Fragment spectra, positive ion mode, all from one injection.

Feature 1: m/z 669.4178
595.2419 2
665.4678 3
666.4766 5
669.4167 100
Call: The ion is C34H62NaO11+. Another ion of the same compound would help confirm this. Elutes at 5.4 min.

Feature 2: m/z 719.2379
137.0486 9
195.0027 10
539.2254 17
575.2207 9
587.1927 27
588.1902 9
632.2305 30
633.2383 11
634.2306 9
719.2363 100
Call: Precursor loses C3H2O3 to 633.2383, C5H8O4 to 587.1927. No formula scored well. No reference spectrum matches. Elutes at 3.9 min.

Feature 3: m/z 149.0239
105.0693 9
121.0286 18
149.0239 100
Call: The ion is C8H5O3+. This scan alone may not settle the call. Confidence 0.92. Elutes at 6.1 min.
Peak formulas, by exact mass: 121.0286 C7H5O2+ (loss of CO) | 149.0239 precursor

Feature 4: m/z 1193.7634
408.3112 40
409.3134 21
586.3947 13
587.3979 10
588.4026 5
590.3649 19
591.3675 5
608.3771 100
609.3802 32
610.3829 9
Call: Best ion formula, uncertain: C62H110N2NaO18+. Some main peaks are unassigned, so the spectrum may be mixed. Elutes at 4.4 min.

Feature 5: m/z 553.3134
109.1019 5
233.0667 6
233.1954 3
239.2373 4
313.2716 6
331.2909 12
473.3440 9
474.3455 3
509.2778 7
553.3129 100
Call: Best ion formula, uncertain: C28H50KO8+. Another ion of the same compound would help confirm this. Confidence 0.86. Elutes at 5.5 min.
Peak formulas, by exact mass: 109.1019 C8H13+ | 233.0667 C9H13O7+ | 239.2373 C16H31O+ | 313.2716 C19H37O3+ | 473.3440 C26H49O7+ (loss of C2HKO) | 553.3129 precursor

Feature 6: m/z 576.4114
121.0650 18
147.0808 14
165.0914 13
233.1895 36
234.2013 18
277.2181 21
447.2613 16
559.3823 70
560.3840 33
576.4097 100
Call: Likely Anapoe-X-114, CC(C)(C)CC(C)(C)c1ccc(OCCOCCOCCOCCOCCOCCOCCOCCO)cc1 (C30H54O9, [M+NH4]+). Class: Benzene and substituted derivatives. Confidence 0.71. Elutes at 5.9 min.
Chance of each structure for C30H54O9 [M+NH4]+: Anapoe-X-114, CC(C)(C)CC(C)(C)c1ccc(OCCOCCOCCOCCOCCOCCOCCOCCO)cc1 0.71 | CCCCCCCCc1ccc(OCCOCCOCCOCCOCCOCCOCCOCCO)cc1 0.04 | not listed 0.25
Peak formulas, by exact mass: 121.0650 C8H9O+ | 147.0808 C10H11O+ | 165.0914 C10H13O2+ | 233.1895 C16H25O+ | 447.2613 C22H39O9+ (loss of C8H19N) | 559.3823 C30H55O9+ (loss of NH3) | 576.4097 precursor

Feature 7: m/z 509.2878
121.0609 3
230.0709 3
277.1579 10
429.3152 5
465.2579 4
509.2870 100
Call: [M+K]+ of C26H46O7; best candidate, uncertain: CC(C)(C)CC(C)(C)c1ccc(OCCOCCOCCOCCOCCOCCO)cc1. Class: Benzene and substituted derivatives. Another ion of the same compound would help confirm this. Confidence 0.52. Elutes at 5.5 min.
Peak formulas, by exact mass: 230.0709 C12H15KO2+• | 465.2579 C24H42KO6+ (loss of C2H4O) | 509.2870 precursor

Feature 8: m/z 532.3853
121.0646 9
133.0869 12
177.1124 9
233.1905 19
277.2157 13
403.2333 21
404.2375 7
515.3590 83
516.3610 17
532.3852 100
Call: Likely CC(C)(C)CC(C)(C)c1ccc(OCCOCCOCCOCCOCCOCCOCCO)cc1 (C28H50O8, [M+NH4]+). Confidence 0.75. Elutes at 5.5 min.
Chance of each structure for C28H50O8 [M+NH4]+: CC(C)(C)CC(C)(C)c1ccc(OCCOCCOCCOCCOCCOCCOCCO)cc1 0.75 | CCCCCC(C)(C)c1ccc(OCCOCCOCCOCCOCCOCCOCCO)cc1 0.04 | not listed 0.21
Peak formulas, by exact mass: 121.0646 C8H9O+ | 233.1905 C16H25O+ | 277.2157 C18H29O2+ | 403.2333 C20H35O8+ (loss of C8H19N) | 515.3590 C28H51O8+ (loss of NH3) | 532.3852 precursor

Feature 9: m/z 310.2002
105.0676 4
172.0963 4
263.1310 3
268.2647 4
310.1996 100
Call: Best ion formula, uncertain: C15H29NNaO4+. Another ion of the same compound would help confirm this. Confidence 0.76. Elutes at 4.0 min.
Peak formulas, by exact mass: 172.0963 C8H14NO3+ (loss of C7H15NaO) | 310.1996 precursor

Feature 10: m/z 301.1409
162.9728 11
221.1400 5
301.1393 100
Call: The ion is C16H22NaO4+. This scan alone may not settle the call. Elutes at 6.1 min.

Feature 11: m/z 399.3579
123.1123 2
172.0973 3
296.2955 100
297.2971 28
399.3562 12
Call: [M+H]+ of C23H46N2O3; a weak lead is pendecamaine, CCCCCCCCCCCCCCCC(=O)NCCC[N+](C)(C)CC(=O)[O-] or something close to it. Class: Carboxylic acids and derivatives. Confidence 0.50. Elutes at 5.0 min.
Chance of each structure for C23H46N2O3 [M+H]+: pendecamaine, CCCCCCCCCCCCCCCC(=O)NCCC[N+](C)(C)CC(=O)[O-] 0.50 | not listed 0.50
Peak formulas, by exact mass: 296.2955 C19H38NO+ (loss of C4H9NO2) | 399.3562 precursor

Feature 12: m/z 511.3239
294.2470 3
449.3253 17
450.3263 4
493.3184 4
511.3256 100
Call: Best ion formula, uncertain: C26H48NaO8+. Confidence 0.57. Elutes at 4.8 min.
Chance of each structure for C26H48O8 [M+Na]+: COC1C(C)C(CC(=O)O)OC(O)(C(C)CC(C)C(O)C(C)(O)C(O)C(C)C=C(C)C)C1(C)C 0.37 | not listed 0.63
Peak formulas, by exact mass: 449.3253 C25H46NaO5+ (loss of CH2O3) | 511.3256 precursor

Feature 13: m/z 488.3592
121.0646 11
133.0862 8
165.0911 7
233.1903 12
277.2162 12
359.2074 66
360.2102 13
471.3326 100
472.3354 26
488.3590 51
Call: Likely CC(C)(C)CC(C)(C)c1ccc(OCCOCCOCCOCCOCCOCCO)cc1 (C26H46O7, [M+NH4]+). Class: Benzene and substituted derivatives. Confidence 0.76. Elutes at 5.5 min.
Chance of each structure for C26H46O7 [M+NH4]+: CC(C)(C)CC(C)(C)c1ccc(OCCOCCOCCOCCOCCOCCO)cc1 0.76 | not listed 0.24
Peak formulas, by exact mass: 121.0646 C8H9O+ | 165.0911 C10H13O2+ | 233.1903 C16H25O+ | 359.2074 C18H31O7+ (loss of C8H19N) | 471.3326 C26H47O7+ (loss of NH3) | 488.3590 precursor

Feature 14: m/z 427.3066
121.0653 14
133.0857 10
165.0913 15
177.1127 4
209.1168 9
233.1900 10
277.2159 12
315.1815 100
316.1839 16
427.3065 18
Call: Likely CC(C)(C)CC(C)(C)c1ccc(OCCOCCOCCOCCOCCO)cc1 (C24H42O6, [M+H]+). Confidence 0.73. Elutes at 5.5 min.
Chance of each structure for C24H42O6 [M+H]+: CC(C)(C)CC(C)(C)c1ccc(OCCOCCOCCOCCOCCO)cc1 0.73 | not listed 0.27
Peak formulas, by exact mass: 121.0653 C8H9O+ | 165.0913 C10H13O2+ | 209.1168 C12H17O3+ | 233.1900 C16H25O+ (loss of C8H18O5) | 277.2159 C18H29O2+ (loss of C6H14O4) | 315.1815 C16H27O6+ (loss of C8H16) | 427.3065 precursor

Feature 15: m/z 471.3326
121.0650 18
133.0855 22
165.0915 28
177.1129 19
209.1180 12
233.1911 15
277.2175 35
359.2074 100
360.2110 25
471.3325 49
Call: [M+H]+ of C26H46O7; best candidate, uncertain: CC(C)(C)CC(C)(C)c1ccc(OCCOCCOCCOCCOCCOCCO)cc1. Confidence 0.60. Elutes at 5.5 min.
Chance of each structure for C26H46O7 [M+H]+: CC(C)(C)CC(C)(C)c1ccc(OCCOCCOCCOCCOCCOCCO)cc1 0.60 | not listed 0.40
Peak formulas, by exact mass: 121.0650 C8H9O+ | 165.0915 C10H13O2+ | 209.1180 C12H17O3+ | 233.1911 C16H25O+ | 277.2175 C18H29O2+ (loss of C8H18O5) | 359.2074 C18H31O7+ (loss of C8H16) | 471.3325 precursor

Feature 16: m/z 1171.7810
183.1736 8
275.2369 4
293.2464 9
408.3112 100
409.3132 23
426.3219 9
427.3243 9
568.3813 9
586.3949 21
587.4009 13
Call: Best ion formula, uncertain: C62H111N2O18+. Confidence 0.77. Elutes at 4.4 min.
Peak formulas, by exact mass: 183.1736 C12H23O+ | 275.2369 C19H31O+ | 293.2464 C19H33O2+ | 408.3112 C24H42NO4+ | 426.3219 C24H44NO5+

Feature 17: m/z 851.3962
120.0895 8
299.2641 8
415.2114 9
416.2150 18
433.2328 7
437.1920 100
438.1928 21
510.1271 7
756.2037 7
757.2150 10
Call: Best ion formula, uncertain: C48H60NaO12+. This scan alone may not settle the call. Confidence 0.72. Elutes at 3.9 min.
Peak formulas, by exact mass: 433.2328 C26H34NaO4+

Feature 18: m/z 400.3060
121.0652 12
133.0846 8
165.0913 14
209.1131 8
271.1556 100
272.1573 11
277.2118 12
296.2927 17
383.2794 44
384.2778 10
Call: [M+NH4]+ of C22H38O5; best candidate, uncertain: Triton X-45(n=4), CC(C)(C)CC(C)(C)c1ccc(OCCOCCOCCOCCO)cc1. Confidence 0.65. Elutes at 5.6 min.
Chance of each structure for C22H38O5 [M+NH4]+: Triton X-45(n=4), CC(C)(C)CC(C)(C)c1ccc(OCCOCCOCCOCCO)cc1 0.65 | CCCCCC(C)(C)c1ccc(OCCOCCOCCOCCO)cc1 0.03 | not listed 0.32
Peak formulas, by exact mass: 121.0652 C8H9O+ | 165.0913 C10H13O2+ | 271.1556 C14H23O5+ (loss of C8H19N) | 296.2927 C19H38NO+ (loss of C3H4O4) | 383.2794 C22H39O5+ (loss of NH3)

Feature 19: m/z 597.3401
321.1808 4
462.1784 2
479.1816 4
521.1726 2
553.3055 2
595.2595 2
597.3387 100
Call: The ion is C30H54KO9+. Another ion of the same compound would help confirm this. Elutes at 5.5 min.

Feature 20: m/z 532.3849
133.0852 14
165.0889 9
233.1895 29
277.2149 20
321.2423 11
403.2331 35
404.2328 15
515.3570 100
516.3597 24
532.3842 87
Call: Likely CC(C)(C)CC(C)(C)c1ccc(OCCOCCOCCOCCOCCOCCOCCO)cc1 (C28H50O8, [M+NH4]+). Confidence 0.75. Elutes at 6.0 min.
Chance of each structure for C28H50O8 [M+NH4]+: CC(C)(C)CC(C)(C)c1ccc(OCCOCCOCCOCCOCCOCCOCCO)cc1 0.75 | CCCCCC(C)(C)c1ccc(OCCOCCOCCOCCOCCOCCOCCO)cc1 0.04 | not listed 0.21
Peak formulas, by exact mass: 233.1895 C16H25O+ | 277.2149 C18H29O2+ | 403.2331 C20H35O8+ (loss of C8H19N) | 515.3570 C28H51O8+ (loss of NH3) | 532.3842 precursor

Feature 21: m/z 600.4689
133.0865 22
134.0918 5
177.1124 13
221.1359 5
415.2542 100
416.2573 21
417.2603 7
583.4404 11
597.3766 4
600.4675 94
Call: [M+NH4]+ of C30H62O10; probably Polidocanol, CCCCCCCCCCCCOCCOCCOCCOCCOCCOCCOCCOCCOCCO or a near isomer. Confidence 0.82. Elutes at 6.3 min.
Chance of each structure for C30H62O10 [M+NH4]+: Polidocanol, CCCCCCCCCCCCOCCOCCOCCOCCOCCOCCOCCOCCOCCO 0.82 | not listed 0.18
Peak formulas, by exact mass: 133.0865 C6H13O3+ | 177.1124 C8H17O4+ | 415.2542 C18H39O10+ (loss of C12H27N) | 583.4404 C30H63O10+ (loss of NH3) | 600.4675 precursor

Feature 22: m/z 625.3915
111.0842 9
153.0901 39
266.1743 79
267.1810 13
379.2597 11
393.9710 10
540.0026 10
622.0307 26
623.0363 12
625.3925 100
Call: Best ion formula, uncertain: C34H57O10+. This spectrum alone may not be enough to confirm it. Elutes at 5.9 min.

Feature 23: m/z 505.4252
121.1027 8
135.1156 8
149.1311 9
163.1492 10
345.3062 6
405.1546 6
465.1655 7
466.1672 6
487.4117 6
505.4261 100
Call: Best ion formula, uncertain: C32H57O4+. This scan alone may not settle the call. Elutes at 4.5 min.

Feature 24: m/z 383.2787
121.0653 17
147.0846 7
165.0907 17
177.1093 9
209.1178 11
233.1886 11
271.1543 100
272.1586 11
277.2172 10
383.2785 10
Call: [M+H]+ of C22H38O5; best candidate, uncertain: Triton X-45(n=4), CC(C)(C)CC(C)(C)c1ccc(OCCOCCOCCOCCO)cc1. Confidence 0.70. Elutes at 5.6 min.
Chance of each structure for C22H38O5 [M+H]+: Triton X-45(n=4), CC(C)(C)CC(C)(C)c1ccc(OCCOCCOCCOCCO)cc1 0.70 | CCCCCC(C)(C)c1ccc(OCCOCCOCCOCCO)cc1 0.04 | not listed 0.26
Peak formulas, by exact mass: 121.0653 C8H9O+ | 165.0907 C10H13O2+ | 209.1178 C12H17O3+ (loss of C10H22O2) | 233.1886 C16H25O+ (loss of C6H14O4) | 271.1543 C14H23O5+ (loss of C8H16) | 277.2172 C18H29O2+ (loss of C4H10O3) | 383.2785 precursor

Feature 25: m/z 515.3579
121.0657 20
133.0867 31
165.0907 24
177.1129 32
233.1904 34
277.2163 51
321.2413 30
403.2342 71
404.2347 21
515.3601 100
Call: [M+H]+ of C28H50O8; best candidate, uncertain: CC(C)(C)CC(C)(C)c1ccc(OCCOCCOCCOCCOCCOCCOCCO)cc1. Confidence 0.63. Elutes at 5.5 min.
Chance of each structure for C28H50O8 [M+H]+: CC(C)(C)CC(C)(C)c1ccc(OCCOCCOCCOCCOCCOCCOCCO)cc1 0.63 | not listed 0.37
Peak formulas, by exact mass: 121.0657 C8H9O+ | 165.0907 C10H13O2+ | 233.1904 C16H25O+ | 277.2163 C18H29O2+ | 321.2413 C20H33O3+ (loss of C8H18O5) | 403.2342 C20H35O8+ (loss of C8H16) | 515.3601 precursor

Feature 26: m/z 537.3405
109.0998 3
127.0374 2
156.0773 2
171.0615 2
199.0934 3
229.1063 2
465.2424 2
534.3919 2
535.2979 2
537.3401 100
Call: Likely CC(C)(C)CC(C)(C)c1ccc(OCCOCCOCCOCCOCCOCCOCCO)cc1 (C28H50O8, [M+Na]+). Confidence 0.70. Elutes at 6.0 min.
Chance of each structure for C28H50O8 [M+Na]+: CC(C)(C)CC(C)(C)c1ccc(OCCOCCOCCOCCOCCOCCOCCO)cc1 0.70 | not listed 0.30
Peak formulas, by exact mass: 127.0374 C4H8NaO3+ | 171.0615 C6H12NaO4+ | 199.0934 C8H16NaO4+ | 229.1063 C11H17O5+ | 465.2424 C23H38NaO8+ (loss of C5H12) | 537.3401 precursor

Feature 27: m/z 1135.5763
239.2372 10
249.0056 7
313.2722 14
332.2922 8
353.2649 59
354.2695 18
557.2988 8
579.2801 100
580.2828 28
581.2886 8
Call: Best ion formula, uncertain: C50H96NaO22S2+. Some main peaks are unassigned, so the spectrum may be mixed. Elutes at 4.6 min.

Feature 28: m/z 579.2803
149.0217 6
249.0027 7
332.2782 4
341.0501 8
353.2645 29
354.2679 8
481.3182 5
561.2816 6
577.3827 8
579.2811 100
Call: Likely the lipid SQMG 16:0 (C25H48O11S, [M+Na]+). Confidence 0.71. Elutes at 5.0 min.
Peak formulas, by exact mass: 341.0501 C9H18NaO10S+ | 353.2645 C19H38NaO4+ | 579.2811 precursor

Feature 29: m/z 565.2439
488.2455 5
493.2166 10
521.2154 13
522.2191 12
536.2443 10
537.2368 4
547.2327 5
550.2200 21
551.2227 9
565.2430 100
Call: Precursor loses H2O to 547.2327. Formula candidates: C28H36F3N4O3S+ 0.11. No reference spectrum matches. Elutes at 6.3 min.

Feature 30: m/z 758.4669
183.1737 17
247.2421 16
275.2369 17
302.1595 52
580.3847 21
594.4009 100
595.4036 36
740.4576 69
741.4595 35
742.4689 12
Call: Best ion formula, uncertain: C39H68NO13+. Another ion of the same compound would help confirm this. Confidence 0.56. Elutes at 6.3 min.
Peak formulas, by exact mass: 183.1737 C12H23O+ | 247.2421 C18H31+ | 275.2369 C19H31O+ | 302.1595 C14H24NO6+ | 580.3847 C32H54NO8+ (loss of C7H14O5) | 594.4009 C33H56NO8+ (loss of C6H12O5) | 740.4576 C39H66NO12+ (loss of H2O)

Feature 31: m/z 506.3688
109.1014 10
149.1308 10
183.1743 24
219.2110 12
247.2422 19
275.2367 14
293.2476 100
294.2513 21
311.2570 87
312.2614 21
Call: Best ion formula, uncertain: C26H52NO8+. Confidence 0.51. Elutes at 4.8 min.
Peak formulas, by exact mass: 109.1014 C8H13+ | 183.1743 C12H23O+ | 219.2110 C16H27+ | 247.2422 C18H31+ | 275.2367 C19H31O+ | 311.2570 C19H35O3+ (loss of C7H17NO5)

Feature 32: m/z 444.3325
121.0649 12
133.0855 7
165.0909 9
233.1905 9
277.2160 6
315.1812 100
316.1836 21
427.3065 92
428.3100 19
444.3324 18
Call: Likely CC(C)(C)CC(C)(C)c1ccc(OCCOCCOCCOCCOCCO)cc1 (C24H42O6, [M+NH4]+). Confidence 0.75. Elutes at 5.5 min.
Chance of each structure for C24H42O6 [M+NH4]+: CC(C)(C)CC(C)(C)c1ccc(OCCOCCOCCOCCOCCO)cc1 0.75 | CCCCCC(C)(C)c1ccc(OCCOCCOCCOCCOCCO)cc1 0.05 | not listed 0.20
Peak formulas, by exact mass: 121.0649 C8H9O+ | 165.0909 C10H13O2+ | 233.1905 C16H25O+ | 315.1812 C16H27O6+ (loss of C8H19N) | 427.3065 C24H43O6+ (loss of NH3) | 444.3324 precursor

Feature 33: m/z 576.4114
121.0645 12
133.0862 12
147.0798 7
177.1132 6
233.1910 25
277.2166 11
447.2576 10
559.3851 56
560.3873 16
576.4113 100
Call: Likely Anapoe-X-114, CC(C)(C)CC(C)(C)c1ccc(OCCOCCOCCOCCOCCOCCOCCOCCO)cc1 (C30H54O9, [M+NH4]+). Confidence 0.73. Elutes at 5.4 min.
Chance of each structure for C30H54O9 [M+NH4]+: Anapoe-X-114, CC(C)(C)CC(C)(C)c1ccc(OCCOCCOCCOCCOCCOCCOCCOCCO)cc1 0.73 | CCCCCCCCc1ccc(OCCOCCOCCOCCOCCOCCOCCOCCO)cc1 0.04 | not listed 0.23
Peak formulas, by exact mass: 121.0645 C8H9O+ | 133.0862 C6H13O3+ | 147.0798 C10H11O+ | 177.1132 C8H17O4+ | 233.1910 C16H25O+ | 277.2166 C18H29O2+ | 447.2576 C22H39O9+ (loss of C8H19N) | 559.3851 C30H55O9+ (loss of NH3) | 576.4113 precursor

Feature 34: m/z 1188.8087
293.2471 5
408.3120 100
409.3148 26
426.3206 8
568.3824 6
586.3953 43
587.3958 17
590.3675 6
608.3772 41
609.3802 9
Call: Best ion formula, uncertain: C62H114N3O18+. Another ion of the same compound would help confirm this. Elutes at 4.4 min.

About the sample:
Source: Cyanobacteria
Instrument: maXis
Study: Cyanobacteria Plate 32 33 34
